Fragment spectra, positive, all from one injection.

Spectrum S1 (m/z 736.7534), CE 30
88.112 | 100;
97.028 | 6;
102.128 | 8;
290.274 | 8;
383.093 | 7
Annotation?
Small ions: 102.128 C6H16N+, 97.028 C5H5O2+, 88.112 C5H14N+. Formula candidates: C48H98NO3+ (score 0.92, explains 87%). The spectrum may be mixed. RT 20.3 min.

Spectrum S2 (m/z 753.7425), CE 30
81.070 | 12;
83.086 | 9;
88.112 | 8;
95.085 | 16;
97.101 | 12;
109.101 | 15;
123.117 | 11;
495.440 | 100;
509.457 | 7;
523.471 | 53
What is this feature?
Best ion formula, uncertain: C47H97N2O4+. This ion alone may not settle the call. Much of the strong signal is not assigned to this ion. The spectrum may be mixed. RT 20.3 min.

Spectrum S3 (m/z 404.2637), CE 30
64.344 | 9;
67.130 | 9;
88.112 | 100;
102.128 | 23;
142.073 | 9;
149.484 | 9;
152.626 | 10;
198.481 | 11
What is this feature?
Best ion formula, uncertain: C20H38NO7+. A better scan would help confirm this. Confidence 0.85. RT 20.3 min.
Assigned peaks: 88.112 C5H14N+ | 102.128 C6H16N+

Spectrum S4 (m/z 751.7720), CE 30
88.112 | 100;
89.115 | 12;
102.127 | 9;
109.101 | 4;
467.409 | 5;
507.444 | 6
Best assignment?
Small ions: 102.127 C6H16N+, 88.112 C5H14N+. The spectrum may be mixed. RT 20.3 min.

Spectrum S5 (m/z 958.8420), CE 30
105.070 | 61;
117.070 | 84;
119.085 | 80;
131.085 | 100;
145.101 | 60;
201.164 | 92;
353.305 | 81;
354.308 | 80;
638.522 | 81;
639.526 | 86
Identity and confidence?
Small ions: 145.101 C11H13+, 131.085 C10H11+, 119.085 C9H11+, 117.070 C9H9+, 105.070 C8H9+. The spectrum may be mixed. RT 20.3 min.

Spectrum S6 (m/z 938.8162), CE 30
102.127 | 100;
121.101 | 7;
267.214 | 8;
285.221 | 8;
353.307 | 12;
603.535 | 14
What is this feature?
Best ion formula, uncertain: C60H108NO6+. Confidence 0.73. RT 20.4 min.
Assigned peaks: 121.101 C9H13+ | 285.221 C20H29O+ | 353.307 C25H39N+• | 603.535 C42H69NO+•

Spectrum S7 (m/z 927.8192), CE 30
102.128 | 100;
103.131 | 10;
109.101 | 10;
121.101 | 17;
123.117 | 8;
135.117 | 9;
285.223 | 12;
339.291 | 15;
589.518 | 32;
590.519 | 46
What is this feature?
Best ion formula, uncertain: C59H108NO6+. What was isolated is the M+1 isotope of that ion. Confidence 0.70. RT 20.4 min.

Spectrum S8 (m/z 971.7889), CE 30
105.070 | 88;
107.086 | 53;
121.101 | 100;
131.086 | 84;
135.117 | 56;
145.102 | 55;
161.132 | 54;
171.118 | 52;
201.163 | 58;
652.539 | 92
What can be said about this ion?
Best ion formula, uncertain: C63H104NO6+. RT 20.4 min.

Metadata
Source: Caenorhabditis elegans
Instrument: Thermo Orbitrap ID-X Tribrid
Run details: genotype: wild type; time: day 1 adult; material: whole worms (day 1 adults); method: positive mode lipidomics, C18; medium: NGM plates with OP50, 51 mM NaCl; chromatography: Reversed phase; Thermo Accucore Vanquish C18+ UHPLC (100 x 2.1mm, 1.5um)
Study: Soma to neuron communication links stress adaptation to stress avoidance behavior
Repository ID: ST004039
